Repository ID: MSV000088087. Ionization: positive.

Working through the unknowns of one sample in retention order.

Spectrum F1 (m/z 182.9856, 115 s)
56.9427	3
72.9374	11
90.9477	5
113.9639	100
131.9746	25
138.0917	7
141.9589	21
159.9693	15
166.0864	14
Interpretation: Reads as inorganic or metal-containing ion.

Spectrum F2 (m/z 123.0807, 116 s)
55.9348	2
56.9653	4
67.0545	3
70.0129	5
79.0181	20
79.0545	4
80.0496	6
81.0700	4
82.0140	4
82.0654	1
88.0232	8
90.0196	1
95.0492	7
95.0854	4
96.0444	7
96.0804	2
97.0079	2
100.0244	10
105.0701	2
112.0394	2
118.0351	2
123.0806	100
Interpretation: C8H11O+; most likely C8H10O as [M+H]+. No structure assigned.

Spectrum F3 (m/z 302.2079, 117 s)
70.0655	6	C4H8N+
72.0811	8	C4H10N+
84.0810	4	C5H10N+
86.0965	85	C5H12N+
87.0999	6
118.0866	4
120.0812	4
129.1026	3
157.1336	100	C8H17N2O+
158.1368	8
185.1288	24	C9H17N2O2+
275.1150	16
Interpretation: [M+H]+ of C14H27N3O4; a weak lead is Ala-Ile-Val, CCC(C)C(NC(=O)C(C)N)C(=O)NC(C(=O)O)C(C)C or something close to it.
Ranked candidates for C14H27N3O4 [M+H]+: Ala-Ile-Val, CCC(C)C(NC(=O)C(C)N)C(=O)NC(C(=O)O)C(C)C (56%); Ala-Leu-Val, CC(C)CC(NC(=O)C(C)N)C(=O)NC(C(=O)O)C(C)C (6%); not listed (38%)

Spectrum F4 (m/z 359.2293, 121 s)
70.0654	19	C4H8N+
72.0811	46	C4H10N+
83.0604	14	C4H7N2+
84.0444	16	C4H6NO+
84.0809	8	C5H10N+
86.0965	100	C5H12N+
116.0709	10	C5H10NO2+
118.0864	50	C5H12NO2+
129.0660	12	C5H9N2O2+
132.1023	74	C6H14NO2+
167.0816	32	C8H11N2O2+
182.1292	27	C9H16N3O+
183.1133	56	C9H15N2O2+
196.1449	14	C10H18N3O+
197.1291	23	C10H17N2O2+
200.1399	18	C9H18N3O2+
201.1237	22	C9H17N2O3+
210.1241	11	C10H16N3O2+
211.1077	12	C10H15N2O3+
215.1392	23	C10H19N2O3+
228.1347	10	C10H18N3O3+
341.2183	25	C16H29N4O4+ (H2O lost)
Interpretation: [M+H]+ of C16H30N4O5; a weak lead is Gln-Val-Leu, CC(C)CC(NC(=O)C(NC(=O)C(N)CCC(N)=O)C(C)C)C(=O)O or something close to it.
Ranked candidates for C16H30N4O5 [M+H]+: Gln-Val-Leu, CC(C)CC(NC(=O)C(NC(=O)C(N)CCC(N)=O)C(C)C)C(=O)O (33%); Gln-Val-Ile, CCC(C)C(NC(=O)C(NC(=O)C(N)CCC(N)=O)C(C)C)C(=O)O (12%); not listed (55%)

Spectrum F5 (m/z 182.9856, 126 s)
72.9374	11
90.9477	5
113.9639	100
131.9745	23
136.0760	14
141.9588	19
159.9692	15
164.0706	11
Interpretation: Reads as inorganic or metal-containing ion.

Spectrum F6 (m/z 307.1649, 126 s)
69.0702	8	C5H9+
70.0654	39	C4H8N+
72.0811	9	C4H10N+
81.0335	7	C5H5O+
84.0809	22	C5H10N+
86.0965	52	C5H12N+
96.0445	21	C5H6NO+
97.0648	6	C6H9O+
110.0714	7
114.0552	14	C5H8NO2+
116.0708	38	C5H10NO2+
129.1026	6	C6H13N2O+
130.0864	6	C6H12NO2+
136.0758	6	C8H10NO+
164.0707	10	C9H10NO2+
181.0496	6	C9H9O4+
182.0813	6	C9H12NO3+
225.0752	6
272.1719	11
275.0913	8
290.1016	9
307.1649	100	C16H23N2O4+ precursor
Interpretation: C16H23N2O4+; most likely C16H22N2O4 as [M+H]+. No structure assigned. A better scan would help confirm this.

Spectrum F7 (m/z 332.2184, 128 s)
56.0500	6	C3H6N+
70.0654	29	C4H8N+
72.0811	25	C4H10N+
74.0603	15	C3H8NO+
84.0447	8	C4H6NO+
84.0809	12	C5H10N+
86.0965	53	C5H12N+
101.0711	23	C4H9N2O+
110.0717	7	C5H8N3+
116.0710	10	C5H10NO2+
120.0811	24	C8H10N+
129.1025	24	C6H13N2O+
130.0868	7	C6H12NO2+
132.1024	7	C6H14NO2+
143.1183	10	C7H15N2O+
173.1287	100	C8H17N2O2+
174.1327	9
187.1087	8	C8H15N2O3+
187.1445	62	C9H19N2O2+
188.1478	5
201.1236	18	C9H17N2O3+
215.1389	15	C10H19N2O3+
Interpretation: C15H30N3O5+; most likely C15H29N3O5 as [M+H]+. No structure assigned.
Ranked candidates for C15H29N3O5 [M+H]+: Thr-Val-Ile, CCC(C)C(NC(=O)C(NC(=O)C(N)C(C)O)C(C)C)C(=O)O (30%); Thr-Val-Leu, CC(C)CC(NC(=O)C(NC(=O)C(N)C(C)O)C(C)C)C(=O)O (11%); not listed (59%)

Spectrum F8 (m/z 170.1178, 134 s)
69.0702	13	C5H9+
72.0811	13	C4H10N+ (C5H6O2 lost)
82.0653	12	C5H8N+ (C4H8O2 lost)
85.0649	19	C5H9O+ (C4H7NO lost)
93.0699	19	C7H9+ (C2H7NO2 lost)
95.0855	42	C7H11+ (C2H5NO2 lost)
97.0649	13	C6H9O+ (C3H7NO lost)
100.1121	82	C6H14N+ (C3H2O2 lost)
107.0856	13	C8H11+ (CH5NO2 lost)
109.0650	16	C7H9O+ (C2H7NO lost)
110.0602	48	C6H8NO+ (C3H8O lost)
110.0966	50	C7H12N+ (C2H4O2 lost)
111.0805	20	C7H11O+ (C2H5NO lost)
113.1075	13
125.0964	13	C8H13O+ (CH3NO lost)
127.1121	18	C8H15O+ (HNCO lost)
130.9668	13
138.0917	100	C8H12NO+ (CH4O lost)
140.1073	36	C8H14NO+ (CH2O lost)
142.1467	65
148.9772	16
170.1177	54	C9H16NO2+ precursor
Interpretation: C9H16NO2+; most likely C9H15NO2 as [M+H]+. No structure assigned.

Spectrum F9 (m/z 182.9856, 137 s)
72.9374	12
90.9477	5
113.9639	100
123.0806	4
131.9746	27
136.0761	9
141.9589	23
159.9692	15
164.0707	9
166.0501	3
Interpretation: Reads as inorganic or metal-containing ion.

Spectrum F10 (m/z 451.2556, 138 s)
70.0654	3
84.0809	27	C5H10N+
86.0965	4
129.1026	4	C6H13N2O+
130.0866	55	C6H12NO2+
131.0899	3
147.1131	100	C6H15N2O2+
148.1163	7
164.0706	8	C9H10NO2+
182.0815	5	C9H12NO3+
Interpretation: Best ion formula, uncertain: C22H35N4O6+.

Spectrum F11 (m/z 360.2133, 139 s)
70.0655	11	C4H8N+
72.0811	100	C4H10N+
73.0844	4
84.0445	6	C4H6NO+
84.0809	5	C5H10N+
86.0965	76	C5H12N+
87.0999	5
102.0551	18	C4H8NO2+
118.0864	4	C5H12NO2+
132.1022	10	C6H14NO2+
143.1183	5	C7H15N2O+
181.0975	6	C9H13N2O2+
183.1133	14	C9H15N2O2+
185.1653	7	C10H21N2O+
197.1289	17	C10H17N2O2+
201.1239	56	C9H17N2O3+
202.1273	6
215.1392	28	C10H19N2O3+
219.1493	16	C13H19N2O+
229.1184	39	C10H17N2O4+
243.1341	34	C11H19N2O4+
244.1374	5
Interpretation: C16H30N3O6+; most likely C16H29N3O6 as [M+H]+. No structure assigned.
Ranked candidates for C16H29N3O6 [M+H]+: Val-Glu-Ile, CCC(C)C(NC(=O)C(CCC(=O)O)NC(=O)C(N)C(C)C)C(=O)O (7%); Glu-Val-Ile, CCC(C)C(NC(=O)C(NC(=O)C(N)CCC(=O)O)C(C)C)C(=O)O (3%); not listed (90%)

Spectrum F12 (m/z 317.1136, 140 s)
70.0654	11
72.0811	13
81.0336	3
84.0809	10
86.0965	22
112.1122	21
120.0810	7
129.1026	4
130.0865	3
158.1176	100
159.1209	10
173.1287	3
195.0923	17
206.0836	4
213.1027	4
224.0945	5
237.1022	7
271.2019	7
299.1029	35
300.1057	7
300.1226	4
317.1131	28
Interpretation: Best ion formula, uncertain: C16H17N2O5+. A better scan would help confirm this.

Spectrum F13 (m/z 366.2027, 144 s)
56.0500	5	C3H6N+
70.0655	17	C4H8N+
72.0811	19	C4H10N+
74.0603	5	C3H8NO+
81.0337	4	C5H5O+
84.0446	7	C4H6NO+
84.0809	12	C5H10N+
86.0966	34	C5H12N+
101.0711	7	C4H9N2O+
110.0715	5	C5H8N3+
116.0709	7	C5H10NO2+
120.0810	18	C8H10N+
129.1025	8	C6H13N2O+
130.0866	4	C6H12NO2+
136.0761	100	C8H10NO+
137.0794	7
173.1288	41	C8H17N2O2+
201.1236	8	C9H17N2O3+
207.1132	43	C11H15N2O2+
208.1169	6
235.1074	6	C12H15N2O3+
255.1318	5
Interpretation: [M+H]+ of C18H27N3O5; a weak lead is Ala-Tyr-Ile, CCC(C)C(NC(=O)C(Cc1ccc(O)cc1)NC(=O)C(C)N)C(=O)O or something close to it.

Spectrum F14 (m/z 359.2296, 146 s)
56.0500	6	C3H6N+
70.0654	42	C4H8N+
72.0811	16	C4H10N+
84.0809	13	C5H10N+
86.0965	100	C5H12N+
87.0999	6
104.0530	10
116.0708	11	C5H10NO2+
120.0810	7	C8H10N+
129.1025	6	C6H13N2O+
132.1022	11	C6H14NO2+
141.1026	12	C7H13N2O+
155.1180	22	C8H15N2O+
167.0817	16	C8H11N2O2+
183.1133	17	C9H15N2O2+
200.1399	90	C9H18N3O2+
201.1238	7	C9H17N2O3+
201.1435	8
214.1077	7	C10H16NO4+
228.1343	14	C10H18N3O3+
229.1548	32	C11H21N2O3+
345.1308	26
Interpretation: [M+H]+ of C16H30N4O5; a weak lead is Asn-Leu-Ile, CCC(C)C(NC(=O)C(CC(C)C)NC(=O)C(N)CC(N)=O)C(=O)O or something close to it. Class: Polypeptides.

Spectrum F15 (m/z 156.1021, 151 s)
67.0546	6	C5H7+ (C3H7NO2 lost)
69.0702	24	C5H9+ (C3H5NO2 lost)
78.9972	7
82.0653	4	C5H8N+ (C3H6O2 lost)
83.0856	4	C6H11+ (C2H3NO2 lost)
86.0965	4	C5H12N+ (C3H2O2 lost)
93.0700	8	C7H9+ (CH5NO2 lost)
95.0856	22	C7H11+ (CH3NO2 lost)
97.0077	21
97.0649	19	C6H9O+ (C2H5NO lost)
98.0965	5	C6H12N+ (C2H2O2 lost)
106.9921	43
110.0602	8	C6H8NO+ (C2H6O lost)
110.0714	4
110.0966	10	C7H12N+ (CH2O2 lost)
111.0805	8	C7H11O+ (CH3NO lost)
124.0759	5	C7H10NO+ (CH4O lost)
125.0028	50
126.0917	11	C7H12NO+ (CH2O lost)
138.0918	18	C8H12NO+ (H2O lost)
139.0757	12	C8H11O2+ (NH3 lost)
156.1020	100	C8H14NO2+ precursor
Interpretation: C8H14NO2+; most likely C8H13NO2 as [M+H]+. No structure assigned.

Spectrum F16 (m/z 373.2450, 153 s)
70.0655	7	C4H8N+
72.0810	5	C4H10N+
83.0605	5	C4H7N2+
84.0445	11	C4H6NO+
84.0809	5	C5H10N+
86.0965	100	C5H12N+
87.0999	5
101.0711	4	C4H9N2O+
102.0551	4
129.0661	7	C5H9N2O2+
132.1023	49	C6H14NO2+
141.0662	5	C6H9N2O2+
196.1450	22	C10H18N3O+
197.1290	27	C10H17N2O2+
198.1328	3
214.1553	7	C10H20N3O2+
215.1392	14	C10H19N2O3+
224.1396	8	C11H18N3O2+
225.1236	6	C11H17N2O3+
242.1499	9	C11H20N3O3+
243.1341	5	C11H19N2O4+
355.2342	9	C17H31N4O4+ (H2O lost)
Interpretation: [M+H]+ of C17H32N4O5; a weak lead is Gln-Leu-Ile, CCC(C)C(NC(=O)C(CC(C)C)NC(=O)C(N)CCC(N)=O)C(=O)O or something close to it. Class: Carboxylic acids and derivatives.

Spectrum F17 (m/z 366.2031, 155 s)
70.0655	63	C4H8N+
72.0811	38	C4H10N+
81.0337	33	C5H5O+
84.0810	50	C5H10N+
86.0965	97	C5H12N+
116.0708	20	C5H10NO2+
120.0810	100	C8H10N+
124.0760	32	C7H10NO+
136.0761	47	C8H10NO+
138.0916	16	C8H12NO+
164.0707	60	C9H10NO2+
176.1074	40	C11H14NO+
182.0816	84	C9H12NO3+
213.1238	26	C10H17N2O3+
219.1343	17	C9H19N2O4+
221.1288	29	C12H17N2O2+
249.1235	20	C13H17N2O3+
253.1525	21
255.1315	17
267.1685	25
336.1900	22
366.1997	22	C18H28N3O5+ precursor
Interpretation: Best ion formula, uncertain: C18H28N3O5+. A better scan would help confirm this.
Ranked candidates for C18H27N3O5 [M+H]+: Ser-Phe-Leu, CC(C)CC(NC(=O)C(Cc1ccccc1)NC(=O)C(N)CO)C(=O)O (13%); Ser-Phe-Ile, CCC(C)C(NC(=O)C(Cc1ccccc1)NC(=O)C(N)CO)C(=O)O (9%); not listed (78%)

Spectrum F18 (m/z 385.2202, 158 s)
69.0702	5	C5H9+
70.0654	7	C4H8N+
72.0810	6	C4H10N+
84.0808	5	C5H10N+
86.0965	100	C5H12N+
112.1122	15	C7H14N+
116.0708	8	C5H10NO2+
120.0810	7	C8H10N+
132.1022	16	C6H14NO2+
140.1186	6	C7H14N3+
152.0708	7	C8H10NO2+
166.0975	8	C8H12N3O+
168.1133	16	C8H14N3O+
211.1192	12	C9H15N4O2+
245.1860	14	C12H25N2O3+
254.1250	15	C10H16N5O3+
254.1863	17	C13H24N3O2+
255.1702	6	C13H23N2O3+
279.1817	7	C14H23N4O2+
282.1813	15	C14H24N3O3+
325.1873	32	C15H25N4O4+ (CH4N2O lost)
385.2193	11	C16H29N6O5+ precursor
Interpretation: Best ion formula, uncertain: C16H29N6O5+.

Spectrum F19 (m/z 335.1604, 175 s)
126.0916	100	C7H12NO+
127.0949	8
154.0864	4	C8H12NO2+
164.0706	22	C9H10NO2+
182.0815	18	C9H12NO3+
192.0659	3
Interpretation: Best ion formula, uncertain: C17H23N2O5+.

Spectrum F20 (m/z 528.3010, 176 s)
70.0654	88	C4H8N+
72.0811	18	C4H10N+
81.0336	9	C5H5O+
84.0809	20	C5H10N+
86.0965	100	C5H12N+
100.0757	9	C5H10NO+
110.0713	10
116.0708	19	C5H10NO2+
120.0809	29	C8H10N+
128.0708	67	C6H10NO2+
136.0761	14	C8H10NO+
173.1286	11
201.1241	12
213.1236	21
215.1391	41
229.1546	33
412.3216	57
413.3248	16
430.3311	37	C27H44NO3+ (H2O4S lost)
431.3356	14
510.2892	90	C27H44NO6S+ (H2O lost)
511.2936	42
Interpretation: Best ion formula, uncertain: C27H46NO7S+.

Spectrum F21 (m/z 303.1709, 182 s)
124.0759	18	C7H10NO+
138.0916	6	C8H12NO+
164.0707	3
166.0865	4	C9H12NO2+
180.1021	100	C10H14NO2+
181.1055	9
229.1336	7	C14H17N2O+ (C3H6O2 lost)
257.1284	48	C15H17N2O2+ (C2H6O lost)
258.1126	20	C15H16NO3+ (C2H7N lost)
258.1320	10
285.1234	13
286.1080	4
286.1276	3
287.1392	5	C16H19N2O3+ (CH4 lost)
303.1699	5	C17H23N2O3+ precursor
Interpretation: Best ion formula, uncertain: C17H23N2O3+.

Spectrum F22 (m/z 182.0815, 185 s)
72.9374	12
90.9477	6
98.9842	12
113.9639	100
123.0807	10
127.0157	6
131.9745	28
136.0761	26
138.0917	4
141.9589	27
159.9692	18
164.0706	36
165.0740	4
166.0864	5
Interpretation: Best ion formula, uncertain: C9H12NO3+. Some main peaks are unassigned, so the spectrum may be mixed.
